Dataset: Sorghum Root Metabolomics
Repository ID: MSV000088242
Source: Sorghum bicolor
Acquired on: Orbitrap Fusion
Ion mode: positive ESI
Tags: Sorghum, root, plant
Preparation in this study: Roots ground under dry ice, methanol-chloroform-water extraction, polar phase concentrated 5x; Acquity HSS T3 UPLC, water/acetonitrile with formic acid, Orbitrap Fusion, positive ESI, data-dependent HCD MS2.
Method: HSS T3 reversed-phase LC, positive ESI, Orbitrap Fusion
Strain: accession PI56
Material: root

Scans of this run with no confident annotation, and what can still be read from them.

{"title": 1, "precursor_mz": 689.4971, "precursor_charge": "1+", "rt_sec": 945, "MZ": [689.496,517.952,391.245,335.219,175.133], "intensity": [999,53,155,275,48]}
Ion formula probably C39H70NaO8+. This scan alone may not settle the call.

{"title": 2, "precursor_mz": 885.3676, "precursor_charge": "1+", "rt_sec": 947, "MZ": [729.274,689.243,649.212,611.196,571.165,531.134,495.134,493.118,455.102,453.087,417.087,377.055,337.024,315.115,239.047,119.085,91.054,83.049], "intensity": [57,174,107,114,235,52,64,67,45,52,38,244,58,37,39,999,213,47], "ann": ["","C45H38O5P+","C42H34O5P+","C39H32O5P+","C36H28O5P+","C33H24O5P+","C30H24O5P+","C30H22O5P+","C27H20O5P+","C27H18O5P+","","C21H14O5P+","","","","C9H11+","C7H7+","C5H7O+"]}
[M+H]+ of C53H58O8P2; best candidate, uncertain: CC(C)(c1ccccc1)c1ccc(OP2(=O)OCC3(CO2)COP(=O)(Oc2ccc(C(C)(C)c4ccccc4)cc2C(C)(C)c2ccccc2)OC3)c(C(C)(C)c2ccccc2)c1.
Possible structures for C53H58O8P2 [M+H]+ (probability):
58% CC(C)(c1ccccc1)c1ccc(OP2(=O)OCC3(CO2)COP(=O)(Oc2ccc(C(C)(C)c4ccccc4)cc2C(C)(C)c2ccccc2)OC3)c(C(C)(C)c2ccccc2)c1
42% none of these

{"title": 3, "precursor_mz": 902.3947, "precursor_charge": "1+", "rt_sec": 949, "MZ": [807.322,767.286,729.275,689.243,649.212,611.196,571.164,531.136,495.132,493.118,455.100,453.089,377.055,337.027,239.047,119.085,91.054,83.049], "intensity": [108,121,161,570,349,158,363,105,89,74,79,52,244,41,41,999,213,57], "ann": ["C50H51NO5P2+•","C44H49O8P2+","C44H45NO5P2+•","C41H41NO5P2+•","C42H34O5P+","C39H32O5P+","C36H28O5P+","","C23H29O8P2+","C30H22O5P+","C20H25O8P2+","","C21H14O5P+","","C11H12O4P+","C9H11+","C7H7+","C5H7O+"]}
Ion formula probably C53H62NO8P2+. Another ion of the same compound would help confirm this.
